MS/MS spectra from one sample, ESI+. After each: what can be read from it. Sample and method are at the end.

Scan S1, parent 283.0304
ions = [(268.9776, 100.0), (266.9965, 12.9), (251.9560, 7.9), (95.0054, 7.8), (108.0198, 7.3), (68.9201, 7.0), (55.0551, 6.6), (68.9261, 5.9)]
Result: Likely inorganic or metal-containing ion. This scan alone may not settle the call. Retention time: 15.2 min.

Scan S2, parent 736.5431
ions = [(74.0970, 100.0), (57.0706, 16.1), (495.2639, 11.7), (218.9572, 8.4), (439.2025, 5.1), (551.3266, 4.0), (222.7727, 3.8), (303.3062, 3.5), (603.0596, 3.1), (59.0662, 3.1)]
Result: Small ions: 74.0970 C4H12N+, 57.0706 C4H9+. Retention time: 15.2 min.

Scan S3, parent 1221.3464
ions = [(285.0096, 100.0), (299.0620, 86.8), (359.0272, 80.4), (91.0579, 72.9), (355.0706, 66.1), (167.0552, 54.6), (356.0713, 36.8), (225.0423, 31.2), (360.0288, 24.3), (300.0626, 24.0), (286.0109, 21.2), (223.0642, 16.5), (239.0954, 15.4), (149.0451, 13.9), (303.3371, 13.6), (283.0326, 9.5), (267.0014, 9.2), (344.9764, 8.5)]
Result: Likely siloxane background ion. Retention time: 15.2 min.

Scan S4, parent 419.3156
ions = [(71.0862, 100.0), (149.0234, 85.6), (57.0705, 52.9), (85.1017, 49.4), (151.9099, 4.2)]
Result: Ranked ion formulas (unconfirmed): C26H43O4+ (94% of fragment height). Top candidate: [M+H]+ of C26H42O4. Under C26H43O4+: peaks explained: 149.0234 C8H5O3+, 85.1017 C6H13+, 71.0862 C5H11+, 57.0705 C4H9+. Retention time: 15.2 min.

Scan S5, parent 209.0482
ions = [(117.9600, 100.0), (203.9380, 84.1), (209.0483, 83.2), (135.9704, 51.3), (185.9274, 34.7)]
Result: Likely inorganic or metal-containing ion. This scan alone may not settle the call. Retention time: 15.3 min.

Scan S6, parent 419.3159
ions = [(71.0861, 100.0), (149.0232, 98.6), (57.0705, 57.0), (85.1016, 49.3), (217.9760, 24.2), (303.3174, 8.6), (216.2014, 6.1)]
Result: Small ions: 85.1016 C6H13+, 71.0861 C5H11+, 57.0705 C4H9+. Ranked ion formulas (unconfirmed): C26H43O4+ (77% of fragment height). Top candidate: [M+H]+ of C26H42O4. Retention time: 15.3 min.

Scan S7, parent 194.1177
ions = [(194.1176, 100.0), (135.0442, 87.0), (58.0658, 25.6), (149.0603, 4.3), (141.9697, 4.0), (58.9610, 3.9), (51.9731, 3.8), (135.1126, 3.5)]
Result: Neutral losses: C3H9N to 135.0442. Fragments: 135.0442 C8H7O2+, 58.0658 C3H8N+. Tentatively (4-carboxyphenyl)methyl-trimethylazanium, C[N+](C)(C)Cc1ccc(C(=O)O)cc1 or a related isomer (C11H16NO2, [M]+). Retention time: 15.4 min.
Chance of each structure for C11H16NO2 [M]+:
- (4-carboxyphenyl)methyl-trimethylazanium, C[N+](C)(C)Cc1ccc(C(=O)O)cc1 0.45
- (3-carboxyphenyl)methyl-trimethylazanium, C[N+](C)(C)Cc1cccc(C(=O)O)c1 0.06
- other 0.49

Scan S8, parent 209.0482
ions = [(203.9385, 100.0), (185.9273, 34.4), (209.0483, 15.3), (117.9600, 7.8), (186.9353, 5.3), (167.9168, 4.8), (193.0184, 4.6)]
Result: Likely inorganic or metal-containing ion. Retention time: 15.4 min.

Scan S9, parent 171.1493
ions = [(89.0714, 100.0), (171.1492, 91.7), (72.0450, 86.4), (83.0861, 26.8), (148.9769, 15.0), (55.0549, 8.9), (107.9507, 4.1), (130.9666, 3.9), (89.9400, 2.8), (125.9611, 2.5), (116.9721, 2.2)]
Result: Main product ions: 89.0714 C3H9N2O+, 83.0861 C6H11+, 72.0450 C3H6NO+. C9H19N2O+; most likely C9H18N2O as [M+H]+. No structure assigned. Retention time: 15.4 min.
Chance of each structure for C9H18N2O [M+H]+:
- 3-Cyclohexyl-1,1-dimethylurea, CN(C)C(=O)NC1CCCCC1 0.28
- other 0.72

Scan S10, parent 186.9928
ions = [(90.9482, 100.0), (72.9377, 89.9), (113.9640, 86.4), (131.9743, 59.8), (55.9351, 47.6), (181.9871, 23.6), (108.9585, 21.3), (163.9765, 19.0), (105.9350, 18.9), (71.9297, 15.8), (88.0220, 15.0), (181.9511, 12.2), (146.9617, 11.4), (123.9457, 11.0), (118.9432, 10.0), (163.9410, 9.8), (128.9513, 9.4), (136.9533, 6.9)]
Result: Likely inorganic or metal-containing ion. Retention time: 15.4 min.

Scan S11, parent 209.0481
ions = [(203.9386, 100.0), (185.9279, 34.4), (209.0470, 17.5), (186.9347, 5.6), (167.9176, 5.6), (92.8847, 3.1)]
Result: Likely inorganic or metal-containing ion. This scan alone may not settle the call. Retention time: 15.5 min.

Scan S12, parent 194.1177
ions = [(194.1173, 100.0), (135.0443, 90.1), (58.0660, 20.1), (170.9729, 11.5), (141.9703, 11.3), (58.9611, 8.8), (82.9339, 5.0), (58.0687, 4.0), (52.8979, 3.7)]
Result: Neutral losses: C3H9N to 135.0443. C11H16NO2+; most likely C11H15NO2 as [M+H]+. No structure assigned. This scan alone may not settle the call. Retention time: 15.5 min.
Chance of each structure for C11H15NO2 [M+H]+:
- 1,3-Benzodioxolylbutanamine, CCC(N)Cc1ccc2c(c1)OCO2 0.08
- CNC(C)Cc1cccc(C(=O)O)c1 (in silico) 0.06
- 3-[[ethyl(methyl)amino]methyl]benzoic acid, CCN(C)Cc1cccc(C(=O)O)c1 0.04
- other 0.82

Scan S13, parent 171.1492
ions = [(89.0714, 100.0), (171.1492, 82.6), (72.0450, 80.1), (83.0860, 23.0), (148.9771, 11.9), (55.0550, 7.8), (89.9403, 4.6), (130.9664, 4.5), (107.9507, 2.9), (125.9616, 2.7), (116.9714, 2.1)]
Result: Peaks explained: 89.0714 C3H9N2O+, 83.0860 C6H11+, 72.0450 C3H6NO+. C9H19N2O+; most likely C9H18N2O as [M+H]+. No structure assigned. Retention time: 15.5 min.
Chance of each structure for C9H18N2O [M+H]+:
- 3-Cyclohexyl-1,1-dimethylurea, CN(C)C(=O)NC1CCCCC1 0.28
- other 0.72

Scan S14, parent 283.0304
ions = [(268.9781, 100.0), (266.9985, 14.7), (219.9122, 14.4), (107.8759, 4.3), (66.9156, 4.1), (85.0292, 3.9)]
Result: Likely inorganic or metal-containing ion. Retention time: 15.5 min.

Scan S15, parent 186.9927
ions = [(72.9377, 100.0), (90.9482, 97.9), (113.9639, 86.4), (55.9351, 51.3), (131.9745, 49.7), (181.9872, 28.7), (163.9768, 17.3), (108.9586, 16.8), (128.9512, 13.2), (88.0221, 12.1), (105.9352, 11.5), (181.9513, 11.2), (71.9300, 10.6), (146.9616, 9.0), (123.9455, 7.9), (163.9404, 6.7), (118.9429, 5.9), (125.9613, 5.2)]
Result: Likely inorganic or metal-containing ion. Retention time: 15.5 min.

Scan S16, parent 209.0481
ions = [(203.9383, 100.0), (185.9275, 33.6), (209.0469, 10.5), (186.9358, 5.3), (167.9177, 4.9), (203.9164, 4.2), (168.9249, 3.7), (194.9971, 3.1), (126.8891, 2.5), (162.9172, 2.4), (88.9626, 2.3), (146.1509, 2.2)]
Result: Likely inorganic or metal-containing ion. Retention time: 15.6 min.

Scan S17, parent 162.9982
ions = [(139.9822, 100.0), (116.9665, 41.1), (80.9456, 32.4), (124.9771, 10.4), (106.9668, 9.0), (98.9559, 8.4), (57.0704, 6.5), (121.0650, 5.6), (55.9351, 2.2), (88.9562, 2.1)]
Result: Likely inorganic or metal-containing ion. Retention time: 15.6 min.

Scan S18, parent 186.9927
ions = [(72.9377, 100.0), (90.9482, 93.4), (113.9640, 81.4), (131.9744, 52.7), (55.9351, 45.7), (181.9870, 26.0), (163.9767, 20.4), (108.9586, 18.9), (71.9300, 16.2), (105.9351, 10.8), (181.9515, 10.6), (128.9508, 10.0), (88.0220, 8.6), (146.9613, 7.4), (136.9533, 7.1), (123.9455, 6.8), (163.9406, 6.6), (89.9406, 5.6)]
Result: Likely inorganic or metal-containing ion. Retention time: 15.6 min.

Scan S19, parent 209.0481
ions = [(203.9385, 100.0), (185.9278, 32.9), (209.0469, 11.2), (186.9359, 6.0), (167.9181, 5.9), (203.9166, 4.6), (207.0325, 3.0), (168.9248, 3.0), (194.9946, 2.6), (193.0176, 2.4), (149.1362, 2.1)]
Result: Likely inorganic or metal-containing ion. Retention time: 15.6 min.

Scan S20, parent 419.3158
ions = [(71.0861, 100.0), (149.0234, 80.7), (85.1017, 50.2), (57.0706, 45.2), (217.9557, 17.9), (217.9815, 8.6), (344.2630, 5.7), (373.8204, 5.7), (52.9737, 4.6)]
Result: Ranked ion formulas (unconfirmed): C26H43O4+ (70% of fragment height). Top candidate: [M+H]+ of C26H42O4. Under C26H43O4+: fragment formulas: 149.0234 C8H5O3+, 85.1017 C6H13+, 71.0861 C5H11+, 57.0706 C4H9+. Retention time: 15.7 min.

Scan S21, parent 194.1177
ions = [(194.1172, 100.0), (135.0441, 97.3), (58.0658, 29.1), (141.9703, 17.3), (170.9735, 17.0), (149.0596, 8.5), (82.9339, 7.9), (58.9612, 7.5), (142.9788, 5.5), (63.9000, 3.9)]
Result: Neutral losses: C3H9N to 135.0441. [M]+ of C11H16NO2; best candidate, uncertain: (4-carboxyphenyl)methyl-trimethylazanium, C[N+](C)(C)Cc1ccc(C(=O)O)cc1. This scan alone may not settle the call. Retention time: 15.7 min.
Chance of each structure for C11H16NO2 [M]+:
- (4-carboxyphenyl)methyl-trimethylazanium, C[N+](C)(C)Cc1ccc(C(=O)O)cc1 0.53
- (3-carboxyphenyl)methyl-trimethylazanium, C[N+](C)(C)Cc1cccc(C(=O)O)c1 0.06
- other 0.41

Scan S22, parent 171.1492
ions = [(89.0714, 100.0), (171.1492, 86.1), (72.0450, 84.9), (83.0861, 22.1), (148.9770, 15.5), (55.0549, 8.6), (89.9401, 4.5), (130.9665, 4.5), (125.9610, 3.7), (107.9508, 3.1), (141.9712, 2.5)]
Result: Fragments: 89.0714 C3H9N2O+, 83.0861 C6H11+, 72.0450 C3H6NO+, 55.0549 C4H7+. C9H19N2O+; most likely C9H18N2O as [M+H]+. No structure assigned. Retention time: 15.7 min.
Chance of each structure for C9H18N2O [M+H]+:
- 3-Cyclohexyl-1,1-dimethylurea, CN(C)C(=O)NC1CCCCC1 0.28
- other 0.72

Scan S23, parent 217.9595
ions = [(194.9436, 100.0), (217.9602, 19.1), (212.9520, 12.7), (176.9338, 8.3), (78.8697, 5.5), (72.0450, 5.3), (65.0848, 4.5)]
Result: Likely inorganic or metal-containing ion. Retention time: 15.7 min.

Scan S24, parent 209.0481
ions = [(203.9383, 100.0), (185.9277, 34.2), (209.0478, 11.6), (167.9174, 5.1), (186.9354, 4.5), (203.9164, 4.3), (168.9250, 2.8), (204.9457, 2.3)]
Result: Likely inorganic or metal-containing ion. Retention time: 15.7 min.

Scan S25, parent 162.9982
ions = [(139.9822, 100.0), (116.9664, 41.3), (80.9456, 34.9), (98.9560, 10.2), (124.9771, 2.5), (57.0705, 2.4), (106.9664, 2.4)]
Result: Likely inorganic or metal-containing ion. Retention time: 15.7 min.

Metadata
Organism or sample type: Scytonema hofmannii PCC 7110
Acquired on: Q Exactive HF
Study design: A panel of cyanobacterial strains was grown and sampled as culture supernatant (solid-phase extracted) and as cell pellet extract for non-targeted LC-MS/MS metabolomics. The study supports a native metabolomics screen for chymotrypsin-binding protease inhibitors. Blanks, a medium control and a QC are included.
Sample metadata: method: C18 reverse phase, positive ESI, Q Exactive HF; extract: methanol-water (4:1); material: cell pellet
Study: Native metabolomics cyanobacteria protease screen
